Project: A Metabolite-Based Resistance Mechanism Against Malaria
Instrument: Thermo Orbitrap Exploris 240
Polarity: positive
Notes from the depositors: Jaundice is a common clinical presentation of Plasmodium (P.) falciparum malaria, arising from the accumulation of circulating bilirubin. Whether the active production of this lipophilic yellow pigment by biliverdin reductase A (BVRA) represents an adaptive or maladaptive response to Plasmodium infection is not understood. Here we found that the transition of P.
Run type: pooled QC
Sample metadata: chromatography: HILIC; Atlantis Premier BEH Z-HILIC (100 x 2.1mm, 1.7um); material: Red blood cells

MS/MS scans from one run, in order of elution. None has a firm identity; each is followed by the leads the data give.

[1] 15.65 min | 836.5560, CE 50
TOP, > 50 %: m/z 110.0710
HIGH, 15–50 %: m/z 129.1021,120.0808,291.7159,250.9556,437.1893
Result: Small ions: 129.1021 C6H13N2O+, 120.0808 C8H10N+, 110.0710 C5H8N3+. Possible markers: 120.0808 (phenylalanine immonium), 110.0710 (histidine immonium). No confident formula. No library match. The spectrum may be mixed.

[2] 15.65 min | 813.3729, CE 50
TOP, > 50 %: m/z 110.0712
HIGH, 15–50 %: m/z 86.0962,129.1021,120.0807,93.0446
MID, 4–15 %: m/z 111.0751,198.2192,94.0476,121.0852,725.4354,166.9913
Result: Small ions: 129.1021 C6H13N2O+, 120.0807 C8H10N+, 110.0712 C5H8N3+, 93.0446 C5H5N2+, 86.0962 C5H12N+. Possible markers: 120.0807 (phenylalanine immonium), 110.0712 (histidine immonium), 86.0962 (leucine or isoleucine immonium). No confident formula. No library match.

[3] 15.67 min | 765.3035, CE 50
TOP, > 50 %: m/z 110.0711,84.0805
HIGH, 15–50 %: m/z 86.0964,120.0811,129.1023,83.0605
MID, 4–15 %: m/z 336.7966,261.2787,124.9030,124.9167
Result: Small ions: 129.1023 C6H13N2O+, 120.0811 C8H10N+, 110.0711 C5H8N3+, 86.0964 C5H12N+, 84.0805 C5H10N+, 83.0605 C4H7N2+. Possible markers: 120.0811 (phenylalanine immonium), 110.0711 (histidine immonium), 86.0964 (leucine or isoleucine immonium). No confident formula. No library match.

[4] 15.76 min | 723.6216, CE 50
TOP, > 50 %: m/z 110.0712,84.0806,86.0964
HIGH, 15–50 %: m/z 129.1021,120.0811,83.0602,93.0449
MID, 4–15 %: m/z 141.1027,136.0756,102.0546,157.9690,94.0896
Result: Small ions: 136.0756 C8H10NO+, 129.1021 C6H13N2O+, 120.0811 C8H10N+, 110.0712 C5H8N3+, 102.0546 C4H8NO2+, 93.0449 C5H5N2+, 86.0964 C5H12N+, 84.0806 C5H10N+, 83.0602 C4H7N2+. Possible markers: 120.0811 (phenylalanine immonium), 110.0712 (histidine immonium), 86.0964 (leucine or isoleucine immonium). No confident formula. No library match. The spectrum may be mixed.

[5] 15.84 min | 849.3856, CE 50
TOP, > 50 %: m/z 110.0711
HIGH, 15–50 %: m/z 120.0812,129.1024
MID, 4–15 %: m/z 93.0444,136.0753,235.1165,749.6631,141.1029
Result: Small ions: 136.0753 C8H10NO+, 129.1024 C6H13N2O+, 110.0711 C5H8N3+, 93.0444 C5H5N2+. Possible markers: 110.0711 (histidine immonium). No confident formula. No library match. The spectrum may be mixed.

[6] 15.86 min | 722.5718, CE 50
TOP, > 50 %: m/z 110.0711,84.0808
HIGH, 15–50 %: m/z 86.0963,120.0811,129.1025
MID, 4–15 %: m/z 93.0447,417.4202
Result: Small ions: 129.1025 C6H13N2O+, 120.0811 C8H10N+, 110.0711 C5H8N3+, 93.0447 C5H5N2+, 86.0963 C5H12N+, 84.0808 C5H10N+. Possible markers: 120.0811 (phenylalanine immonium), 110.0711 (histidine immonium), 86.0963 (leucine or isoleucine immonium). No confident formula. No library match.

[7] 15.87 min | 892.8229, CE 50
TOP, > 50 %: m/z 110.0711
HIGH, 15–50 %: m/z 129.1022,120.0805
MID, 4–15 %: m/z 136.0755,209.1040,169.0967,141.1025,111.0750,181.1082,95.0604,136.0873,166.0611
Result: Small ions: 169.0967 C8H13N2O2+, 141.1025 C7H13N2O+, 136.0755 C8H10NO+, 129.1022 C6H13N2O+, 120.0805 C8H10N+, 110.0711 C5H8N3+. Possible markers: 120.0805 (phenylalanine immonium), 110.0711 (histidine immonium). No confident formula. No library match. The spectrum may be mixed.

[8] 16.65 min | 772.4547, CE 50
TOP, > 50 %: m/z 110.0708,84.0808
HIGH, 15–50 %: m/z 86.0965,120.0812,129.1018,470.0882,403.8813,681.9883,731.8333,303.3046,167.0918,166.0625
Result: Small ions: 129.1018 C6H13N2O+, 110.0708 C5H8N3+, 86.0965 C5H12N+, 84.0808 C5H10N+. Possible markers: 110.0708 (histidine immonium), 86.0965 (leucine or isoleucine immonium), 84.0808 (lysine or pipecolate immonium). No confident formula. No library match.

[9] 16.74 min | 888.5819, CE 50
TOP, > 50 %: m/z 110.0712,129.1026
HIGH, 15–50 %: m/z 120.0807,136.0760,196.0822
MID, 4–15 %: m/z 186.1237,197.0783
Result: Small ions: 136.0760 C8H10NO+, 120.0807 C8H10N+, 110.0712 C5H8N3+. Possible markers: 136.0760 (tyrosine immonium), 120.0807 (phenylalanine immonium), 110.0712 (histidine immonium). No confident formula. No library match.

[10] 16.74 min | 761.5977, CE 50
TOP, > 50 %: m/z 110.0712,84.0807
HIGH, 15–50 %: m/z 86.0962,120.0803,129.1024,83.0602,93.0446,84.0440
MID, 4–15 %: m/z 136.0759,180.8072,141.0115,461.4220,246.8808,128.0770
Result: Small ions: 136.0759 C8H10NO+, 129.1024 C6H13N2O+, 120.0803 C8H10N+, 110.0712 C5H8N3+, 93.0446 C5H5N2+, 86.0962 C5H12N+, 84.0807 C5H10N+, 84.0440 C4H6NO+, 83.0602 C4H7N2+. Possible markers: 120.0803 (phenylalanine immonium), 110.0712 (histidine immonium), 86.0962 (leucine or isoleucine immonium). No confident formula. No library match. The spectrum may be mixed.

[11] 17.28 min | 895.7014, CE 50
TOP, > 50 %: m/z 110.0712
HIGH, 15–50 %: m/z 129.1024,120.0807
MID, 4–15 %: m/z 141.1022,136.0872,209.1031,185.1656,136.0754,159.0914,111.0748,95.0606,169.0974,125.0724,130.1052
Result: Small ions: 159.0914 C10H11N2+, 141.1022 C7H13N2O+, 136.0872 C7H10N3+, 136.0754 C8H10NO+, 129.1024 C6H13N2O+, 120.0807 C8H10N+, 110.0712 C5H8N3+, 95.0606 C5H7N2+. Possible markers: 120.0807 (phenylalanine immonium), 110.0712 (histidine immonium). No confident formula. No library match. The spectrum may be mixed.
